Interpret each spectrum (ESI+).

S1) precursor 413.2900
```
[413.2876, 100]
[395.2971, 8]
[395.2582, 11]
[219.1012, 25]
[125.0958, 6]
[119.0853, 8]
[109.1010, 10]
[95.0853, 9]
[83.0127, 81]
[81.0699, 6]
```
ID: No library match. Candidate ion formulas, none certain: C23H41O6+ (89% of fragment height). By mass alone: 125.0958 C8H13O+, 119.0853 C9H11+, 109.1010 C8H13+, 95.0853 C7H11+, 83.0127 C4H3O2+, 81.0699 C6H9+. Retention time: 10.8 min.

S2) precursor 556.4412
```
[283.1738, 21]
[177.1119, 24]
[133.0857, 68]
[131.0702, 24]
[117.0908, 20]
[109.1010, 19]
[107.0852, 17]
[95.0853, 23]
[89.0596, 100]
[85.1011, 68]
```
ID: Tentatively Octaethylene glycol monododecyl ether, CCCCCCCCCCCCOCCOCCOCCOCCOCCOCCOCCOCCO or a related isomer (C28H58O9, [M+NH4]+). Likely class: Organooxygen compounds. (p = 0.66). Retention time: 10.8 min.
Assigned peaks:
- 283.1738 C12H27O7+
- 177.1119 C8H17O4+
- 131.0702 C6H11O3+
- 117.0908 C6H13O2+
- 109.1010 C8H13+
- 107.0852 C8H11+
- 95.0853 C7H11+
- 89.0596 C4H9O2+
- 85.1011 C6H13+
Ranked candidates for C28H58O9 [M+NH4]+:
- 66% Octaethylene glycol monododecyl ether, CCCCCCCCCCCCOCCOCCOCCOCCOCCOCCOCCOCCO
- 5% CCCCCCCCCCOCC(C)OCC(C)OCCOCCOCCOCCOCCOCCO
- 3% CCCCCCCCCCOCCOCCOCCOCCOCCOCCOCCOCCOCC
- 26% other

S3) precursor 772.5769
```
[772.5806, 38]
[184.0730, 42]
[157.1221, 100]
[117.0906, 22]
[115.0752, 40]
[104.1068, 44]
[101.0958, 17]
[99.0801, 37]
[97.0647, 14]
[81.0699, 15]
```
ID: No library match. Formula: undetermined. By mass alone: 157.1221 C9H17O2+, 117.0906 C6H13O2+, 115.0752 C6H11O2+, 104.1068 C5H14NO+, 101.0958 C6H13O+, 99.0801 C6H11O+, 97.0647 C6H9O+, 81.0699 C6H9+. Commonly read as 104.1068 (choline), though other structures fit. Retention time: 10.8 min.

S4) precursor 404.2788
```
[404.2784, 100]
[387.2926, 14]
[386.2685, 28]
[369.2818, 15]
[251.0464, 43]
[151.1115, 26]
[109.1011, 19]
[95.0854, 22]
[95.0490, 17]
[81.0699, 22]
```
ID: Composition C24H38NO4+; not identified further. (p = 0.99). Retention time: 10.9 min.
Assigned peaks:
- 404.2784 precursor
- 386.2685 C24H36NO3+ (H2O lost)
- 151.1115 C10H15O+
- 109.1011 C8H13+
- 95.0854 C7H11+
- 95.0490 C6H7O+
- 81.0699 C6H9+

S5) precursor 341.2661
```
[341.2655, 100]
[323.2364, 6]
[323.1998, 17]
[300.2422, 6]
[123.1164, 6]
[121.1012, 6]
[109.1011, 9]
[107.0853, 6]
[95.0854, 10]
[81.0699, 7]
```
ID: Likely formula C18H38O4 ([M+Na]+, ion C18H38NaO4+). This ion alone may not settle the call. (p = 0.91). Retention time: 10.9 min.
Assigned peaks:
- 341.2655 precursor
- 123.1164 C9H15+
- 109.1011 C8H13+
- 107.0853 C8H11+
- 95.0854 C7H11+
- 81.0699 C6H9+

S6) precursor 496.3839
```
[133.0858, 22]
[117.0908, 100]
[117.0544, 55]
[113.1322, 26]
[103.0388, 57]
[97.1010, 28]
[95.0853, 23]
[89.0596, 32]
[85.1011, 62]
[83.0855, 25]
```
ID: Likely formula C25H50O8 ([M+NH4]+, ion C25H54NO8+). This scan alone may not settle the call. (p = 0.88). Retention time: 10.9 min.
Assigned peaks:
- 117.0908 C6H13O2+
- 117.0544 C5H9O3+
- 113.1322 C8H17+
- 103.0388 C4H7O3+
- 97.1010 C7H13+
- 95.0853 C7H11+
- 89.0596 C4H9O2+
- 85.1011 C6H13+
- 83.0855 C6H11+

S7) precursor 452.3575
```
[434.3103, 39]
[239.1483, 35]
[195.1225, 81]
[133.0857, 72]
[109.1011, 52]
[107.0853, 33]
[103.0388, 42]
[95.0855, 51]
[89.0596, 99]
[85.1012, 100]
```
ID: Best ion formula, uncertain: C23H50NO7+. Likely class: Carboxylic acids and derivatives. This scan alone may not settle the call. (p = 0.88). Retention time: 11.0 min.
Assigned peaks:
- 239.1483 C10H23O6+
- 195.1225 C8H19O5+
- 109.1011 C8H13+
- 107.0853 C8H11+
- 103.0388 C4H7O3+
- 95.0855 C7H11+
- 89.0596 C4H9O2+
- 85.1012 C6H13+

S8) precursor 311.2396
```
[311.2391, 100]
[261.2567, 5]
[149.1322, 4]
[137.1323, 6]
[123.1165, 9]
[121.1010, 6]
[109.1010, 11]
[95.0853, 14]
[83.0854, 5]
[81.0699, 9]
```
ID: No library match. Candidate ion formulas, none certain: C19H35OS+ (96% of fragment height). By mass alone: 149.1322 C11H17+, 137.1323 C10H17+, 123.1165 C9H15+, 109.1010 C8H13+, 95.0853 C7H11+, 83.0854 C6H11+, 81.0699 C6H9+. Retention time: 11.0 min.

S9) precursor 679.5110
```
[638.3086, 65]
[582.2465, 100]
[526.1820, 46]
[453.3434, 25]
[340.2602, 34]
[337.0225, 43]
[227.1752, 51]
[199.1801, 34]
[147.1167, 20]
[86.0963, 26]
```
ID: Composition C36H67N6O6+; not identified further. This scan alone may not settle the call. Retention time: 11.0 min.

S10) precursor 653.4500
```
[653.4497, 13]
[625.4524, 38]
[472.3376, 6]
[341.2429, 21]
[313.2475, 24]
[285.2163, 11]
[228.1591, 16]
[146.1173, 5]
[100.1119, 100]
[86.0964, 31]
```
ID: Tentatively Sporidesmolide II, CCC(C)C1N=C(O)C(C(C)C)OC(=O)C(CC(C)C)N(C)C(=O)C(C(C)C)N=C(O)C(C(C)C)OC(=O)C(CC(C)C)N=C1O or a related isomer (C34H60N4O8, [M+H]+). Likely class: Peptidomimetics. (p = 0.62). Retention time: 11.0 min.
Assigned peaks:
- 653.4497 precursor
- 625.4524 C33H61N4O7+ (CO lost)
- 472.3376 C24H46N3O6+
- 341.2429 C18H33N2O4+
- 313.2475 C17H33N2O3+
- 285.2163 C15H29N2O3+
- 228.1591 C12H22NO3+
- 146.1173 C7H16NO2+
- 100.1119 C6H14N+
- 86.0964 C5H12N+
Ranked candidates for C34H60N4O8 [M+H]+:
- 62% Sporidesmolide II, CCC(C)C1N=C(O)C(C(C)C)OC(=O)C(CC(C)C)N(C)C(=O)C(C(C)C)N=C(O)C(C(C)C)OC(=O)C(CC(C)C)N=C1O
- 8% CC(C)CC1NC(=O)C(C(C)C)NC(=O)C(C(C)C)OC(=O)C(CC(C)C)N(C)C(=O)C(C(C)C)NC(=O)C(CC(C)C)OC1=O
- 30% other

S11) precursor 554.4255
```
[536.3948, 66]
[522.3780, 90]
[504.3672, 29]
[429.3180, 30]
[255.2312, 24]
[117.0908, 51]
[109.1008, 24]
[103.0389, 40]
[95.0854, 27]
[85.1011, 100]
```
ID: Likely formula C28H56O9 ([M+NH4]+, ion C28H60NO9+). (p = 0.79). Retention time: 11.1 min.
Assigned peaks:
- 255.2312 C16H31O2+
- 117.0908 C6H13O2+
- 109.1008 C8H13+
- 103.0389 C4H7O3+
- 95.0854 C7H11+
- 85.1011 C6H13+

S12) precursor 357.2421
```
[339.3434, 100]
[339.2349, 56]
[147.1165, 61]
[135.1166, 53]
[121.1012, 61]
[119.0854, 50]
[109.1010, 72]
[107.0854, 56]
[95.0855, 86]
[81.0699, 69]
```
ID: Composition C23H33O3+; not identified further. (p = 1.00). Retention time: 11.1 min.
Assigned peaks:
- 147.1165 C11H15+
- 135.1166 C10H15+
- 119.0854 C9H11+
- 109.1010 C8H13+
- 107.0854 C8H11+
- 95.0855 C7H11+
- 81.0699 C6H9+

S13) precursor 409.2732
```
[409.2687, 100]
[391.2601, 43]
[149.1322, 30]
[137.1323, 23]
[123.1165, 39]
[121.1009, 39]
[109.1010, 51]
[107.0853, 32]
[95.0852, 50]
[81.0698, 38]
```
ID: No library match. Formula: undetermined. By mass alone: 149.1322 C11H17+, 137.1323 C10H17+, 123.1165 C9H15+, 109.1010 C8H13+, 107.0853 C8H11+, 95.0852 C7H11+, 81.0698 C6H9+. Retention time: 11.1 min.

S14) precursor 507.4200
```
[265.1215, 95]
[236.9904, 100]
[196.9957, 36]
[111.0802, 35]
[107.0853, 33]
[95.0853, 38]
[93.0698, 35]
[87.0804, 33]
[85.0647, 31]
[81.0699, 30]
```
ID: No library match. Formula: undetermined. By mass alone: 111.0802 C7H11O+, 107.0853 C8H11+, 95.0853 C7H11+, 93.0698 C7H9+, 87.0804 C5H11O+, 85.0647 C5H9O+, 81.0699 C6H9+. Retention time: 11.1 min.

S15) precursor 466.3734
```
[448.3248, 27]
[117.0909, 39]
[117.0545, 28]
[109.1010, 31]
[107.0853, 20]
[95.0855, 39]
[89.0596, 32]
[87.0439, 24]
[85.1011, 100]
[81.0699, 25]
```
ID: Likely formula C24H48O7 ([M+NH4]+, ion C24H52NO7+). Likely class: Carboxylic acids and derivatives. This scan alone may not settle the call. (p = 0.82). Retention time: 11.1 min.
Assigned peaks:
- 117.0909 C6H13O2+
- 117.0545 C5H9O3+
- 109.1010 C8H13+
- 107.0853 C8H11+
- 95.0855 C7H11+
- 87.0439 C4H7O2+
- 85.1011 C6H13+
- 81.0699 C6H9+
Ranked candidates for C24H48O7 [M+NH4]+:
- 29% CCCCCCCCCCCCOCCOCCOCCOCCOCCOC(C)=O
- 10% CCCCCCCCCCCCCCOCCOCCOCCOCCOCC(=O)O
- 61% other

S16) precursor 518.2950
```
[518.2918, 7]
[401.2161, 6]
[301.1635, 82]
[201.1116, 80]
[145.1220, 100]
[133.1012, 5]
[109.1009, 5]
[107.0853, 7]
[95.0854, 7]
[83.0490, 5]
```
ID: Best ion formula, uncertain: C25H44NO10+. (p = 0.65). Retention time: 11.2 min.
Assigned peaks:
- 518.2918 precursor
- 401.2161 C20H33O8+
- 301.1635 C15H25O6+
- 201.1116 C10H17O4+
- 145.1220 C8H17O2+
- 109.1009 C8H13+
- 107.0853 C8H11+
- 95.0854 C7H11+
- 83.0490 C5H7O+
Ranked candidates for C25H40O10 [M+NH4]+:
- 16% CC(C)C1OC(=O)C(C(C)C)OC(=O)C(C(C)C)OC(=O)C(C(C)C)OC(=O)C(C(C)C)OC1=O (in silico)
- 84% other

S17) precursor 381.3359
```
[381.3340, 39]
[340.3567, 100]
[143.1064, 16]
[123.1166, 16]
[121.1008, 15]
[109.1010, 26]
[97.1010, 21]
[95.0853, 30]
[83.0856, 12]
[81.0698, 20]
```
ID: Best ion formula, uncertain: C24H45O3+. (p = 0.87). Retention time: 11.2 min.
Assigned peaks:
- 381.3340 precursor
- 143.1064 C8H15O2+
- 123.1166 C9H15+
- 109.1010 C8H13+
- 97.1010 C7H13+
- 95.0853 C7H11+
- 83.0856 C6H11+
- 81.0698 C6H9+

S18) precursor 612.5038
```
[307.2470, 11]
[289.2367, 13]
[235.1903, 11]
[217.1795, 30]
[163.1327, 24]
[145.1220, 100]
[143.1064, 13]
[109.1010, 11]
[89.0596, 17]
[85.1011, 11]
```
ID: Likely formula C32H66O9 ([M+NH4]+, ion C32H70NO9+). (p = 0.78). Retention time: 11.2 min.
Assigned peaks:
- 307.2470 C16H35O5+
- 289.2367 C16H33O4+
- 235.1903 C12H27O4+
- 217.1795 C12H25O3+
- 163.1327 C8H19O3+
- 145.1220 C8H17O2+
- 143.1064 C8H15O2+
- 109.1010 C8H13+
- 85.1011 C6H13+
Ranked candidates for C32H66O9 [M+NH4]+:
- 10% CCC(O)COC(CC)COC(CC)COC(CC)COC(CC)COC(CC)COC(CC)COC(CC)CO
- 7% OCCCCOCCCCOCCCCOCCCCOCCCCOCCCCOCCCCOCCCCO
- 83% other

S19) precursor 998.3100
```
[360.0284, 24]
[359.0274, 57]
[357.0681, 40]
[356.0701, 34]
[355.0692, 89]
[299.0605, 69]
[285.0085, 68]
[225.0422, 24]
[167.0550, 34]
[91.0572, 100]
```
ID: Reads as siloxane background ion. (p = 0.95). Retention time: 11.4 min.

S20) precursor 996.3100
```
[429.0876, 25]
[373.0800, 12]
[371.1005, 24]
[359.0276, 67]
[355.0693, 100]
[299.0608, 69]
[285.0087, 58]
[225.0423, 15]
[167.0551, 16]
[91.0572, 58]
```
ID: Reads as siloxane background ion. (p = 0.95). Retention time: 11.4 min.

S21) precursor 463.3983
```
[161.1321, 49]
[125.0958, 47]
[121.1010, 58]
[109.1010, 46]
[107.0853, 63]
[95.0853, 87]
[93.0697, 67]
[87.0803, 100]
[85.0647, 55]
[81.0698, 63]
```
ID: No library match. Candidate ion formulas, none certain: C26H55O6+ (100% of fragment height). If right, neutral C26H54O6, [M+H]+. If C26H55O6+: fragment formulas: 161.1321 C12H17+, 125.0958 C8H13O+, 109.1010 C8H13+, 107.0853 C8H11+, 95.0853 C7H11+, 93.0697 C7H9+, 87.0803 C5H11O+, 85.0647 C5H9O+, 81.0698 C6H9+. Retention time: 11.4 min.

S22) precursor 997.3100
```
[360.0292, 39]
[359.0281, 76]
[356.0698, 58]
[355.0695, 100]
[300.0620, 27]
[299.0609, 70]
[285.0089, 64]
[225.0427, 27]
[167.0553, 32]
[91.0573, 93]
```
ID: Reads as siloxane background ion. (p = 0.95). Retention time: 11.5 min.

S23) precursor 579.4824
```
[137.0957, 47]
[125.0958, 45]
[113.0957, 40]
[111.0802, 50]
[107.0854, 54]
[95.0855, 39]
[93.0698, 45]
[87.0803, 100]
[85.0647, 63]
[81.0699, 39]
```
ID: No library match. Candidate ion formulas, none certain: C32H67O8+ (100% of fragment height). If right, neutral C32H66O8, [M+H]+. If C32H67O8+: main product ions: 137.0957 C9H13O+, 125.0958 C8H13O+, 113.0957 C7H13O+, 111.0802 C7H11O+, 107.0854 C8H11+, 95.0855 C7H11+, 93.0698 C7H9+, 87.0803 C5H11O+, 85.0647 C5H9O+, 81.0699 C6H9+. Retention time: 11.5 min.

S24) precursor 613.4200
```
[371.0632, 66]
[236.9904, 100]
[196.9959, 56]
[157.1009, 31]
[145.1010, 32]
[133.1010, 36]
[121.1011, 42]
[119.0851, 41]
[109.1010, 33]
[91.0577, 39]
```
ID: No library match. Formula: undetermined. By mass alone: 157.1009 C12H13+, 119.0851 C9H11+, 109.1010 C8H13+. Retention time: 11.5 min.

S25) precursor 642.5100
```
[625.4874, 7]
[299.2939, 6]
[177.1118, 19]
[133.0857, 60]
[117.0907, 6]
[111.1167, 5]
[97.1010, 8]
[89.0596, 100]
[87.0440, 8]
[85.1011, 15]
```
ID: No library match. Formula: undetermined. By mass alone: 117.0907 C6H13O2+, 97.1010 C7H13+, 89.0596 C4H9O2+, 87.0440 C4H7O2+, 85.1011 C6H13+. Commonly read as 89.0596 (polyethylene glycol unit), though other structures fit. Retention time: 11.5 min.

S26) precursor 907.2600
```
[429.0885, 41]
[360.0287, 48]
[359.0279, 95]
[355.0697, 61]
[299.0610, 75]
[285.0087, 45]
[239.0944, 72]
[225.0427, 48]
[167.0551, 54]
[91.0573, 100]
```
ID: Reads as siloxane background ion. (p = 0.95). Retention time: 11.6 min.

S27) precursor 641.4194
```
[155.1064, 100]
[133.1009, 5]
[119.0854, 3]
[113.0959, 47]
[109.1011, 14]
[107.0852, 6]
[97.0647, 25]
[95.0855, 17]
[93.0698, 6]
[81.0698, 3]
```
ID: Tentatively Crassostreaxanthin A acetate, CC(=O)CC1CC(C)C(C)(CC(=O)C(C)=CC=CC(C)=CC=CC=C(C)C=CC=C(C)C#CC2=C(C)CC(OC(C)=O)CC2(C)C)O1 (C42H56O5, [M+H]+). (p = 0.65). Retention time: 11.6 min.
Assigned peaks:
- 155.1064 C9H15O2+
- 113.0959 C7H13O+
- 109.1011 C8H13+
- 107.0852 C8H11+
- 97.0647 C6H9O+
- 95.0855 C7H11+
- 93.0698 C7H9+
Ranked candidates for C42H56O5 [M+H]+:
- 65% Crassostreaxanthin A acetate, CC(=O)CC1CC(C)C(C)(CC(=O)C(C)=CC=CC(C)=CC=CC=C(C)C=CC=C(C)C#CC2=C(C)CC(OC(C)=O)CC2(C)C)O1
- 35% other

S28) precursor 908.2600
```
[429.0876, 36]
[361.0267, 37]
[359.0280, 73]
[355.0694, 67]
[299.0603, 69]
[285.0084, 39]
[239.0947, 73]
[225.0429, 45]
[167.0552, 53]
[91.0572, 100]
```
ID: Reads as siloxane background ion. (p = 0.95). Retention time: 11.6 min.

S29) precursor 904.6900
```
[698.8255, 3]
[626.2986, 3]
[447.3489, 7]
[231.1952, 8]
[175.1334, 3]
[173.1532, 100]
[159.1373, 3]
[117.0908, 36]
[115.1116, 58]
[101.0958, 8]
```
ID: Best ion formula, uncertain: C46H98NO15+. (p = 0.66). Retention time: 11.6 min.
Assigned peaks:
- 231.1952 C13H27O3+
- 173.1532 C10H21O2+
- 117.0908 C6H13O2+
- 115.1116 C7H15O+
- 101.0958 C6H13O+
Ranked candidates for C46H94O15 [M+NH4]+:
- 43% CCCCOCC(C)OCC(C)OCC(C)OCC(C)OCC(C)OCC(C)OCC(C)OCC(C)OCC(C)OCC(C)OCC(C)OCC(C)OCC(C)OCC(C)O
- 9% CCCCOC(C)COC(C)COC(C)COC(C)COC(C)COC(C)COC(C)COC(C)COC(C)COC(C)COC(C)COC(C)COC(C)COC(C)CO
- 48% other

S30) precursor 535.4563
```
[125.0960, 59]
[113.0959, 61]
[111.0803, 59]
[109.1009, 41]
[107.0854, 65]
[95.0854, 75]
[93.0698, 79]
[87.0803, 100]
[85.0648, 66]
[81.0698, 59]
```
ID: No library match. Candidate ion formulas, none certain: C30H63O7+ (96% of fragment height). If right, neutral C30H62O7, [M+H]+. If C30H63O7+: assigned ions: 125.0960 C8H13O+, 113.0959 C7H13O+, 111.0803 C7H11O+, 109.1009 C8H13+, 107.0854 C8H11+, 95.0854 C7H11+, 93.0698 C7H9+, 87.0803 C5H11O+, 85.0648 C5H9O+, 81.0698 C6H9+. Retention time: 11.8 min.

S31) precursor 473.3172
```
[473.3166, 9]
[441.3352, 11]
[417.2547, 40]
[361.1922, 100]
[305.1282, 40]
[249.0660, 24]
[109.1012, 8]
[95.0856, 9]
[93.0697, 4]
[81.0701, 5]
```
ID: Likely formula C29H45O3P ([M+H]+, ion C29H46O3P+). Likely class: Benzene and substituted derivatives. (p = 0.88). Retention time: 11.9 min.
Assigned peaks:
- 473.3166 precursor
- 417.2547 C25H38O3P+ (C4H8 lost)
- 361.1922 C21H30O3P+
- 109.1012 C8H13+
- 95.0856 C7H11+
- 93.0697 C7H9+
- 81.0701 C6H9+
Ranked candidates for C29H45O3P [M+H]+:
- 25% CC(C)(C)c1ccc(OP(C)(=O)Oc2ccc(C(C)(C)C)cc2C(C)(C)C)c(C(C)(C)C)c1
- 14% bis(2,4-ditert-butylphenyl) methyl phosphite, COP(Oc1ccc(C(C)(C)C)cc1C(C)(C)C)Oc1ccc(C(C)(C)C)cc1C(C)(C)C
- 11% Cc1cc(C(C)(C)C)c(OP(O)Oc2ccc(C(C)(C)C)cc2C(C)(C)C)c(C(C)(C)C)c1
- 50% other

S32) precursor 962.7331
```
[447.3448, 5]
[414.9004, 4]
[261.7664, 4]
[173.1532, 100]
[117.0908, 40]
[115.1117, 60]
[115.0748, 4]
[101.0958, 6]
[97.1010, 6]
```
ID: Best ion formula, uncertain: C49H104NO16+. (p = 0.50). Retention time: 11.9 min.
Assigned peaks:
- 447.3448 C28H47O4+
- 173.1532 C10H21O2+
- 117.0908 C6H13O2+
- 115.1117 C7H15O+
- 115.0748 C6H11O2+
- 101.0958 C6H13O+
- 97.1010 C7H13+
Ranked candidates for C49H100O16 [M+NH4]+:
- 13% CCCCOCC(C)OCC(C)OCC(C)OCC(C)OCC(C)OCC(C)OCC(C)OCC(C)OCC(C)OCC(C)OCC(C)OCC(C)OCC(C)OCC(C)OCC(C)O (in silico)
- 87% other

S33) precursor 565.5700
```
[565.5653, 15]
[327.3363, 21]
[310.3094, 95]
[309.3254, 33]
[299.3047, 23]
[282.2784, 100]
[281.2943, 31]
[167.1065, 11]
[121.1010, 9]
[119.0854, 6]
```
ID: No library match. Formula: undetermined. By mass alone: 167.1065 C10H15O2+, 119.0854 C9H11+. Retention time: 11.9 min.

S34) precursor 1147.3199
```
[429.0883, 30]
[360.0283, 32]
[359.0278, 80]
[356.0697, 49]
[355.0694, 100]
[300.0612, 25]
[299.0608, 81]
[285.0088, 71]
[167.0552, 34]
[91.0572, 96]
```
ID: Reads as siloxane background ion. (p = 0.95). Retention time: 12.0 min.
